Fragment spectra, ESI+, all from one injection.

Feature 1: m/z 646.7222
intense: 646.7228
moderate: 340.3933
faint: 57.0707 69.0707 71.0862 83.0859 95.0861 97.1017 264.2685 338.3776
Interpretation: Fragments with one fitting formula: 97.1017 C7H13+, 95.0861 C7H11+, 83.0859 C6H11+, 71.0862 C5H11+. RT = 1047 s

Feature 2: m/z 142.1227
intense: 58.0659 [C3H8N+ (loss of C5H8O)] 84.0813 [C5H10N+ (loss of C3H6O)] 142.1226 [C8H16NO+ (precursor)]
faint: 67.0550 71.0610 72.0451 [C3H6NO+ (loss of C5H10)] 83.0861 85.0848 92.0219 99.0808
Interpretation: Ion C8H16NO+, likely [M+H]+ of C8H15NO; structure open. RT = 1048 s

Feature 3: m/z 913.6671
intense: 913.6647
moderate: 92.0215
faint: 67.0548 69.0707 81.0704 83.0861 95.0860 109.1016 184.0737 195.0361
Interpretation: Fragments with one fitting formula: 109.1016 C8H13+, 95.0860 C7H11+, 83.0861 C6H11+, 81.0704 C6H9+, 67.0548 C5H7+. RT = 1048 s

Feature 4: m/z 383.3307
intense: 383.3302 [C27H43O+ (precursor)]
moderate: 81.0705 [C6H9+]
faint: 67.0549 [C5H7+] 69.0706 [C5H9+] 71.0860 [C5H11+] 95.0858 [C7H11+] 103.0757 107.0496 [C7H7O+] 109.1012 [C8H13+] 157.1009 [C12H13+]
Interpretation: [M+H]+ of C27H42O; a weak lead is 3,5-cholestadien-7-one, CC(C)CCCC(C)C1CCC2C3C(=O)C=C4C=CCCC4(C)C3CCC12C or something close to it. RT = 1043 s.
Structure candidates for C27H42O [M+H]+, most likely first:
  3,5-cholestadien-7-one, CC(C)CCCC(C)C1CCC2C3C(=O)C=C4C=CCCC4(C)C3CCC12C 41%
  CC(C)CCCC(C)C1CCC2C3=CC=C4CC(=O)CCC4(C)C3CCC21C 20%
  CC(C)CCCC(C)C1CCC2C3=CC(=O)C4CC=CCC4(C)C3CCC21C 6%
  none of these 33%

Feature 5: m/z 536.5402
intense: 57.0707 [C4H9+] 71.0862 [C5H11+] 85.1018 [C6H13+] 95.0860 [C7H11+]
moderate: 67.0550 [C5H7+] 69.0706 [C5H9+] 81.0705 [C6H9+] 83.0861 [C6H11+] 109.1015 [C8H13+] 299.2945 [C19H39O2+]
Interpretation: Ion formula probably C35H70NO2+. RT = 1046 s

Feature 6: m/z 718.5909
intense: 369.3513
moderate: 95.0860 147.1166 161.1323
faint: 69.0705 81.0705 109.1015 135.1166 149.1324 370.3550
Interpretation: Fragments with one fitting formula: 149.1324 C11H17+, 109.1015 C8H13+, 95.0860 C7H11+, 81.0705 C6H9+, 69.0705 C5H9+. RT = 1044 s

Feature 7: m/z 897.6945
intense: 897.6932 [C57H94NaO6+ (precursor)]
faint: 67.0549 [C5H7+] 79.0548 [C6H7+] 81.0705 [C6H9+] 93.0703 [C7H9+] 95.0859 [C7H11+] 107.0857 [C8H11+] 121.1012 [C9H13+] 597.4875 [C37H66NaO4+] 619.4688
Interpretation: Ion C57H94NaO6+, likely [M+Na]+ of C57H94O6; structure open. Likely class: Glycerolipids. RT = 1044 s

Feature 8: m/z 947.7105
intense: 947.7084 [C61H96NaO6+ (precursor)]
faint: 67.0549 [C5H7+] 79.0548 [C6H7+] 81.0705 [C6H9+] 91.0548 [C7H7+] 93.0704 [C7H9+] 95.0860 [C7H11+] 100.1124 109.1013 [C8H13+] 121.1014 [C9H13+]
Interpretation: Ion formula probably C61H96NaO6+. RT = 1045 s

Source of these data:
Species: Homo sapiens
Mass spectrometer: Q-Exactive MS
Study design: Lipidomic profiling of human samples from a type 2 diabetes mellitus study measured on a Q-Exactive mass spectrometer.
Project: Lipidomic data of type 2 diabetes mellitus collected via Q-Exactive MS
